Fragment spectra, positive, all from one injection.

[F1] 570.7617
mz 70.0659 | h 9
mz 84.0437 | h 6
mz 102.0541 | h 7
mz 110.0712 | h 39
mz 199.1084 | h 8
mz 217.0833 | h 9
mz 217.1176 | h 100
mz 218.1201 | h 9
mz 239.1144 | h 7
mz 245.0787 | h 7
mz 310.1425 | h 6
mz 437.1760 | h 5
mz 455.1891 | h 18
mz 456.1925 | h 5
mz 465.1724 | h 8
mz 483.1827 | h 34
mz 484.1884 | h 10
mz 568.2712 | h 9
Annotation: Fragments with one fitting formula: 102.0541 C4H8NO2+, 84.0437 C4H6NO+. Observed at 3.0 min.

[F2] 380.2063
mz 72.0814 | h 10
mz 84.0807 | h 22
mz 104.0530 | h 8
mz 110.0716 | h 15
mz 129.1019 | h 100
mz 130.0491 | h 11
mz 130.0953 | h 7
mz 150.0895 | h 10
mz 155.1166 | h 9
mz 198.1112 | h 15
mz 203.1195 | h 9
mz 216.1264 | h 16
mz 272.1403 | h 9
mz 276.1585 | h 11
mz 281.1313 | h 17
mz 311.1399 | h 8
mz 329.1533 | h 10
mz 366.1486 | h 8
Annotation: Fragments with one fitting formula: 130.0491 C5H8NO3+, 84.0807 C5H10N+. Commonly read as 84.0807 (lysine or pipecolate immonium), though other structures fit. Observed at 2.9 min.

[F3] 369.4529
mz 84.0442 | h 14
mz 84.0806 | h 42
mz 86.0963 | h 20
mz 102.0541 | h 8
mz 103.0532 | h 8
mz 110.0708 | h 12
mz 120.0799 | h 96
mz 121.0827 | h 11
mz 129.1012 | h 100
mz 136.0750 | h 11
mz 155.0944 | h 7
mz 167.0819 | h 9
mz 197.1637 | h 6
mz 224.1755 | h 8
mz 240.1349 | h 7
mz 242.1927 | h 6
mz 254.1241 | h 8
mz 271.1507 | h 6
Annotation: Fragments with one fitting formula: 136.0750 C8H10NO+, 120.0799 C8H10N+, 110.0708 C5H8N3+, 103.0532 C8H7+, 102.0541 C4H8NO2+, 86.0963 C5H12N+, 84.0806 C5H10N+, 84.0442 C4H6NO+. Commonly read as 120.0799 (phenylalanine immonium), 86.0963 (leucine or isoleucine immonium), 84.0806 (lysine or pipecolate immonium), though other structures fit. Observed at 2.8 min.

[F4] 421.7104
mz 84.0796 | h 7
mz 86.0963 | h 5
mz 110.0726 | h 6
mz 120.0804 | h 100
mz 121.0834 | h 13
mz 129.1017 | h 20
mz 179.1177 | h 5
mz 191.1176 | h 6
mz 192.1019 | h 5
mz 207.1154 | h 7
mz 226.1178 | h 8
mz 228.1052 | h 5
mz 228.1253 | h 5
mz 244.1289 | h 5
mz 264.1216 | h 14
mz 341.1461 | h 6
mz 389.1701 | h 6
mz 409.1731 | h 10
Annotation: Fragments with one fitting formula: 120.0804 C8H10N+, 86.0963 C5H12N+. Commonly read as 120.0804 (phenylalanine immonium), though other structures fit. Observed at 3.1 min.

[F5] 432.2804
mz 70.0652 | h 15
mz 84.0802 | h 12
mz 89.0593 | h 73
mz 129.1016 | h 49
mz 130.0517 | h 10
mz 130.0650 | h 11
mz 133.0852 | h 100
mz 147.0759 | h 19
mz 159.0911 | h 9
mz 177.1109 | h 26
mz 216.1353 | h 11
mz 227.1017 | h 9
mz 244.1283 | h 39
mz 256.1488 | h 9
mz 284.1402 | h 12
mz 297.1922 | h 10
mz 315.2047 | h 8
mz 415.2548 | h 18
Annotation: Likely Nonaethylene glycol, OCCOCCOCCOCCOCCOCCOCCOCCOCCO (C18H38O10, [M+NH4]+). Class: Organooxygen compounds. This scan alone may not settle the call. Confidence 0.79. Observed at 3.5 min.
Chance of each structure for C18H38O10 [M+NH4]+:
- Nonaethylene glycol, OCCOCCOCCOCCOCCOCCOCCOCCOCCO (0.79)
- something else (0.21)
Annotated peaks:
- 89.0593 C4H9O2+ (piece *CCOCCO)
- 133.0852 C6H13O3+ (piece *CCOCCOCCO)
- 177.1109 C8H17O4+ (piece *CCOCCOCCOCCO)

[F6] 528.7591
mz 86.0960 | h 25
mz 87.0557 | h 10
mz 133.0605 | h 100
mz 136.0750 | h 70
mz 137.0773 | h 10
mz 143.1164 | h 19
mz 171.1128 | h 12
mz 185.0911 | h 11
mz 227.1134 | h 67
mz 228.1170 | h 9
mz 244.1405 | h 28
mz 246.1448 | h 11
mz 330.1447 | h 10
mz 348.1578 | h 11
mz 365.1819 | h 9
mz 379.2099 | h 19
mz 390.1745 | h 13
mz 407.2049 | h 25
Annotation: Fragments with one fitting formula: 136.0750 C8H10NO+, 86.0960 C5H12N+. Commonly read as 136.0750 (tyrosine immonium), 86.0960 (leucine or isoleucine immonium), though other structures fit. Observed at 3.4 min.

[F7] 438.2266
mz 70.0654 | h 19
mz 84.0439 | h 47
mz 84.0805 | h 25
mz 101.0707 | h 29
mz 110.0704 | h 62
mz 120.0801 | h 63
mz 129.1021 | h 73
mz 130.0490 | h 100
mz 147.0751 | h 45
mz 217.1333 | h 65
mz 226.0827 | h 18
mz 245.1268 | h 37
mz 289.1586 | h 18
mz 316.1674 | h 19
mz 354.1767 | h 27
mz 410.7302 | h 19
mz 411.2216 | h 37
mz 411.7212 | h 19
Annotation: Fragments with one fitting formula: 147.0751 C5H11N2O3+, 130.0490 C5H8NO3+, 120.0801 C8H10N+, 110.0704 C5H8N3+, 101.0707 C4H9N2O+, 84.0805 C5H10N+, 84.0439 C4H6NO+, 70.0654 C4H8N+. Commonly read as 120.0801 (phenylalanine immonium), 110.0704 (histidine immonium), 84.0805 (lysine or pipecolate immonium), though other structures fit. Observed at 3.2 min.

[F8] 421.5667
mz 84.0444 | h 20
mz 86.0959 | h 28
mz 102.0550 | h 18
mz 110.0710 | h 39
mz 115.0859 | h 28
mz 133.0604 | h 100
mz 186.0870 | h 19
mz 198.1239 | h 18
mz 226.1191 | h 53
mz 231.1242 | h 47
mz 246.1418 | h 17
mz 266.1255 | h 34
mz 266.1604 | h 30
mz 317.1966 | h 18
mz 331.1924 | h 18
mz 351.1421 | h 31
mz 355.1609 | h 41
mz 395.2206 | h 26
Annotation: Fragments with one fitting formula: 115.0859 C5H11N2O+, 110.0710 C5H8N3+, 102.0550 C4H8NO2+, 86.0959 C5H12N+, 84.0444 C4H6NO+. Commonly read as 110.0710 (histidine immonium), 86.0959 (leucine or isoleucine immonium), 84.0444 (glutamate or glutamine fragment), though other structures fit. Observed at 3.4 min.

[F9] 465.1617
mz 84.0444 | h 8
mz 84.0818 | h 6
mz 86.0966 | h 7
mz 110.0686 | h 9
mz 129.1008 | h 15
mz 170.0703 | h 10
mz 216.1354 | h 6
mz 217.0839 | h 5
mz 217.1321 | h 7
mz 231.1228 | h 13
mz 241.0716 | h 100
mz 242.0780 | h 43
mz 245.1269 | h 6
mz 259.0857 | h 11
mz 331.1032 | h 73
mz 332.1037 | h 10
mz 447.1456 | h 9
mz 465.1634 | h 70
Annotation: Fragments with one fitting formula: 170.0703 C10H8N3+, 86.0966 C5H12N+, 84.0444 C4H6NO+. Observed at 3.2 min.

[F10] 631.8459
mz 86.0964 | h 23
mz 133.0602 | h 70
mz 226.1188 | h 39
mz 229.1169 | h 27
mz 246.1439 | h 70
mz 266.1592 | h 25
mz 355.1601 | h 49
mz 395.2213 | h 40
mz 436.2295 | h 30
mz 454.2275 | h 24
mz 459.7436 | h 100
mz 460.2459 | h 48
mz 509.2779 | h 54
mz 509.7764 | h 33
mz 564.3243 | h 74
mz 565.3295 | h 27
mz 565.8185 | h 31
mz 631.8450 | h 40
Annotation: Fragments with one fitting formula: 86.0964 C5H12N+. Commonly read as 86.0964 (leucine or isoleucine immonium), though other structures fit. Observed at 3.4 min.

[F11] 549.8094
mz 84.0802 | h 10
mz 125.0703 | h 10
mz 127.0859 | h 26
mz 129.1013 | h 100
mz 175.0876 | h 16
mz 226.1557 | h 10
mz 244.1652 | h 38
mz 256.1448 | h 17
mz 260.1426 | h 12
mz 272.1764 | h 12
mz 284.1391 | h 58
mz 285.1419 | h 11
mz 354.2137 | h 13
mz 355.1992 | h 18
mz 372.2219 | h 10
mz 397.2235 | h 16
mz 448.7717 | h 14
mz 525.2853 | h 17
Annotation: Fragments with one fitting formula: 127.0859 C6H11N2O+, 125.0703 C6H9N2O+, 84.0802 C5H10N+. Observed at 3.5 min.

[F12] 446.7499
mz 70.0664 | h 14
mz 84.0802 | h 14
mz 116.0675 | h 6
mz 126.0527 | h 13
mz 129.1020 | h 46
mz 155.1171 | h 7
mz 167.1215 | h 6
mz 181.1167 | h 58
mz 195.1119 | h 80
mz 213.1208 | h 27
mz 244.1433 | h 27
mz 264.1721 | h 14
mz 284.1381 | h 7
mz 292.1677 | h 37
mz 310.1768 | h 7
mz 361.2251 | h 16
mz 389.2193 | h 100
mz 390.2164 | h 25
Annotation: Fragments with one fitting formula: 155.1171 C8H15N2O+, 84.0802 C5H10N+. Observed at 3.3 min.

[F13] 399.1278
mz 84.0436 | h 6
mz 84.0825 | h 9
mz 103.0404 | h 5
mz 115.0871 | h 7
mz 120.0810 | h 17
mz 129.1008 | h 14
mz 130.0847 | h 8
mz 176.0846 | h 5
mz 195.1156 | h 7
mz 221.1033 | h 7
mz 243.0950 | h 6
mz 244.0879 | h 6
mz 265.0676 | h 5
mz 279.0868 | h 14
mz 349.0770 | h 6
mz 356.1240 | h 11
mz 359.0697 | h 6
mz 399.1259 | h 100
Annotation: [M+Na]+ of C17H20N4O6; best candidate, uncertain: Riboflavin, Cc1cc2nc3c(=O)[nH]c(=O)nc-3n(CC(O)C(O)C(O)CO)c2cc1C. Class: Pteridines and derivatives. This scan alone may not settle the call. Confidence 0.64. Observed at 3.3 min.
Chance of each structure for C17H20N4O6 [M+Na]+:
- Riboflavin, Cc1cc2nc3c(=O)[nH]c(=O)nc-3n(CC(O)C(O)C(O)CO)c2cc1C (0.64)
- Cc1cc(CC(O)C(O)C(O)CO)c2nc3[nH]c(=O)[nH]c(=O)c3nc2c1C (0.07)
- Cc1ccc2c(nc3c(=O)[nH]c(=O)nc-3n2CC(O)C(O)C(O)CO)c1C (0.03)
- Cc1cc2nc3[nH]c(=O)n(CC(O)C(O)C(O)CO)c(=O)c3nc2cc1C (0.03)
- something else (0.23)
Annotated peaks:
- 84.0436 C4H6NO+
- 103.0404 C7H5N+•
- 115.0871 C5H11N2O+
- 120.0810 C8H10N+
- 195.1156 C15H15+
- 279.0868 C15H11N4O2+
- 399.1259 C17H20N4NaO6+ precursor

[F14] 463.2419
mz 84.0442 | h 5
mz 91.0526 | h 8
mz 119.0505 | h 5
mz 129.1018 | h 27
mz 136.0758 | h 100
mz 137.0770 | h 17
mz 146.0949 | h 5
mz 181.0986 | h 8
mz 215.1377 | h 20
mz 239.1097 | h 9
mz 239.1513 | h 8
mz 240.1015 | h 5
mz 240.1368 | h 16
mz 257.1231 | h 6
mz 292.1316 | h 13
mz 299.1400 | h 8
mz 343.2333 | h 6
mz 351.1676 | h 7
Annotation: Fragments with one fitting formula: 136.0758 C8H10NO+. Commonly read as 136.0758 (tyrosine immonium), though other structures fit. Observed at 2.5 min.

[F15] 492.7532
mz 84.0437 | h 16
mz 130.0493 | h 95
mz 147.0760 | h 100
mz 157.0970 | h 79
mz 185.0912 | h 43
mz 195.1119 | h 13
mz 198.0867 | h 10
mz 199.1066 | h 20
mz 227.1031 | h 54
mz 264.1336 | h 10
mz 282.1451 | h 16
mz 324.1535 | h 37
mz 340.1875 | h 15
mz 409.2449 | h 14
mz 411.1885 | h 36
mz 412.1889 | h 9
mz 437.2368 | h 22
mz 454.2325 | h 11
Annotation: Fragments with one fitting formula: 157.0970 C7H13N2O2+, 147.0760 C5H11N2O3+, 130.0493 C5H8NO3+, 84.0437 C4H6NO+. Commonly read as 84.0437 (glutamate or glutamine fragment), though other structures fit. Observed at 3.3 min.

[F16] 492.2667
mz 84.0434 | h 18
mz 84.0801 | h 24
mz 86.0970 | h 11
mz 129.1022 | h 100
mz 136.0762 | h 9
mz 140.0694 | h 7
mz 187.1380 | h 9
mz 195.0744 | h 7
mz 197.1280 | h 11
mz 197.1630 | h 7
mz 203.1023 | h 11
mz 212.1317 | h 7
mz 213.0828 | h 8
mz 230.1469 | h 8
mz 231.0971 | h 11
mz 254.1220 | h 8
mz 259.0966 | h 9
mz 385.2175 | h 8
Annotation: Fragments with one fitting formula: 84.0801 C5H10N+, 84.0434 C4H6NO+. Commonly read as 84.0801 (lysine or pipecolate immonium), 84.0434 (glutamate or glutamine fragment), though other structures fit. Observed at 2.8 min.

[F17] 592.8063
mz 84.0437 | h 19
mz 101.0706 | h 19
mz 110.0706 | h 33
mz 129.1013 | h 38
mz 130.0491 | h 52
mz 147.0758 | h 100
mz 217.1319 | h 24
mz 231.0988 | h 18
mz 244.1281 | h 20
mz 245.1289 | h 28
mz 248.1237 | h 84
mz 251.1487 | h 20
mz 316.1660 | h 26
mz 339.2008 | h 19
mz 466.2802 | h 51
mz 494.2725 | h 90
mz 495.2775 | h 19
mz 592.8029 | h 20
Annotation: Fragments with one fitting formula: 147.0758 C5H11N2O3+, 130.0491 C5H8NO3+, 110.0706 C5H8N3+, 101.0706 C4H9N2O+, 84.0437 C4H6NO+. Commonly read as 110.0706 (histidine immonium), 84.0437 (glutamate or glutamine fragment), though other structures fit. Observed at 3.2 min.

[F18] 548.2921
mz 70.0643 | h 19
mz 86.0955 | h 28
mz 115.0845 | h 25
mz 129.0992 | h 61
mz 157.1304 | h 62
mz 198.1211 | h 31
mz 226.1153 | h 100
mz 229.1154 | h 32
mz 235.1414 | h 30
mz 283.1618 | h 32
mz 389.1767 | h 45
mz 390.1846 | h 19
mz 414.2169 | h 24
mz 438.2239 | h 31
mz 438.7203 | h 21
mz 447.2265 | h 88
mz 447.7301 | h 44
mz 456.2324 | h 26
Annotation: Likely formula C23H41N5O10 ([M+H]+, ion C23H42N5O10+). This scan alone may not settle the call. Confidence 0.91. Observed at 3.6 min.
Annotated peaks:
- 70.0643 C4H8N+
- 86.0955 C5H12N+
- 229.1154 C8H15N5O3+•
- 389.1767 C16H27N3O8+•
- 390.1846 C16H28N3O8+
- 414.2169 C14H32N5O9+
- 456.2324 C21H34N3O8+ (loss of C2H8N2O2)

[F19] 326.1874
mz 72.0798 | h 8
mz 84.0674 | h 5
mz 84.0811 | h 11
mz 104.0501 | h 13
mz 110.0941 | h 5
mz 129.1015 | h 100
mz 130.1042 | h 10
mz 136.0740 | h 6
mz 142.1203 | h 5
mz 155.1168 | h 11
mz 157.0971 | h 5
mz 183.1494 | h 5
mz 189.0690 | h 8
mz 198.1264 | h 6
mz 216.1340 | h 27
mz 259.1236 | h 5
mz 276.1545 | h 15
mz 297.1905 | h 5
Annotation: Fragments with one fitting formula: 84.0811 C5H10N+. Observed at 2.8 min.

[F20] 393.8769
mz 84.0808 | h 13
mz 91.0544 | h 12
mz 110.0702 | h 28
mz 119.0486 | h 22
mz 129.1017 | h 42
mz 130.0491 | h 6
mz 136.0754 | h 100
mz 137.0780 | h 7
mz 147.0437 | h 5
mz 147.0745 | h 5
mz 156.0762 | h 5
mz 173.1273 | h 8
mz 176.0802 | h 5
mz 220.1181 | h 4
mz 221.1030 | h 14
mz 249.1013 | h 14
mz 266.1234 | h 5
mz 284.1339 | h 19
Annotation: Fragments with one fitting formula: 156.0762 C6H10N3O2+, 136.0754 C8H10NO+, 130.0491 C5H8NO3+, 110.0702 C5H8N3+, 91.0544 C7H7+, 84.0808 C5H10N+. Commonly read as 136.0754 (tyrosine immonium), 110.0702 (histidine immonium), though other structures fit. Observed at 3.0 min.

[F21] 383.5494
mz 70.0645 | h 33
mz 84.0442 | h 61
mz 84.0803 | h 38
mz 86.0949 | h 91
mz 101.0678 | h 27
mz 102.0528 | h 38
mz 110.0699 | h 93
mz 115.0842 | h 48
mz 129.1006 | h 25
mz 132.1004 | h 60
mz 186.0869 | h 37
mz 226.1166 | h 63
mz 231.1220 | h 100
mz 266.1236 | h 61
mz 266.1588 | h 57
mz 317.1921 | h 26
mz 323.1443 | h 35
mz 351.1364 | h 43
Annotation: Fragments with one fitting formula: 84.0803 C5H10N+, 84.0442 C4H6NO+, 70.0645 C4H8N+. Commonly read as 84.0803 (lysine or pipecolate immonium), 84.0442 (glutamate or glutamine fragment), 70.0645 (proline immonium), though other structures fit. Observed at 3.5 min.

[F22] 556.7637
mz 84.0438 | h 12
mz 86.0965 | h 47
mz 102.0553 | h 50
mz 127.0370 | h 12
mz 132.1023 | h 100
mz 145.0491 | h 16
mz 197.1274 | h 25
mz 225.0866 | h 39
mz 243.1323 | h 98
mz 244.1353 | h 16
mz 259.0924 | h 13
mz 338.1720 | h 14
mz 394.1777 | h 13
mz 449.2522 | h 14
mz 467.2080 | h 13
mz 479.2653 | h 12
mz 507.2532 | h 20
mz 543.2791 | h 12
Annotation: Fragments with one fitting formula: 145.0491 C6H9O4+, 86.0965 C5H12N+, 84.0438 C4H6NO+. Commonly read as 86.0965 (leucine or isoleucine immonium), though other structures fit. Observed at 3.4 min.

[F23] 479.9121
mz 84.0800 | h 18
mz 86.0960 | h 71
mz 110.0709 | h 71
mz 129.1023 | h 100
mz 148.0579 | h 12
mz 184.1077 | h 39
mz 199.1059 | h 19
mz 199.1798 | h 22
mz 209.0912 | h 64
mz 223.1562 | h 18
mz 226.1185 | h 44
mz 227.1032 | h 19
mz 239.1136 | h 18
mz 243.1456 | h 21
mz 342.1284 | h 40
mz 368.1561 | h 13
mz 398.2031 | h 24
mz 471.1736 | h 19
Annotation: Fragments with one fitting formula: 110.0709 C5H8N3+, 86.0960 C5H12N+, 84.0800 C5H10N+. Commonly read as 110.0709 (histidine immonium), 86.0960 (leucine or isoleucine immonium), 84.0800 (lysine or pipecolate immonium), though other structures fit. Observed at 3.3 min.

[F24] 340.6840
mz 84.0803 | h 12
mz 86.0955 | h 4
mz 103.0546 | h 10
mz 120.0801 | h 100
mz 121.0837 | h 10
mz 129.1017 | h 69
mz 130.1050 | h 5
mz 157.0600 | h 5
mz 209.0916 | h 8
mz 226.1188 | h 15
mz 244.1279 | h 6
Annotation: Fragments with one fitting formula: 120.0801 C8H10N+, 84.0803 C5H10N+. Commonly read as 120.0801 (phenylalanine immonium), though other structures fit. Observed at 3.1 min.

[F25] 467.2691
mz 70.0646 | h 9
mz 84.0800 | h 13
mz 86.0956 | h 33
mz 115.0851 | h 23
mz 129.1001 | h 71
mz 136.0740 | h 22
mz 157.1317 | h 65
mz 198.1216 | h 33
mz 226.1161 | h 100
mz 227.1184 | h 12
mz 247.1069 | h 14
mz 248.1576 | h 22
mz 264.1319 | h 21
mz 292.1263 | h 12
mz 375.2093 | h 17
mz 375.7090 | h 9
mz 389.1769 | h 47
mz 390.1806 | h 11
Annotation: Fragments with one fitting formula: 86.0956 C5H12N+, 84.0800 C5H10N+, 70.0646 C4H8N+. Commonly read as 86.0956 (leucine or isoleucine immonium), though other structures fit. Observed at 3.7 min.

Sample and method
Source given for the study: food metagenome
Acquired on: maXis
Study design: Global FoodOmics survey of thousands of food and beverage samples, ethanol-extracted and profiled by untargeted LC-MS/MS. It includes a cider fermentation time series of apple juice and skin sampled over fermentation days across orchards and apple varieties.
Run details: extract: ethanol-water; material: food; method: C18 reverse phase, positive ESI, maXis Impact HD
Project: GFOP - Food - Plate1-26;28
Keywords: Food, Global FoodOmics, GFOP, Beverage
Repository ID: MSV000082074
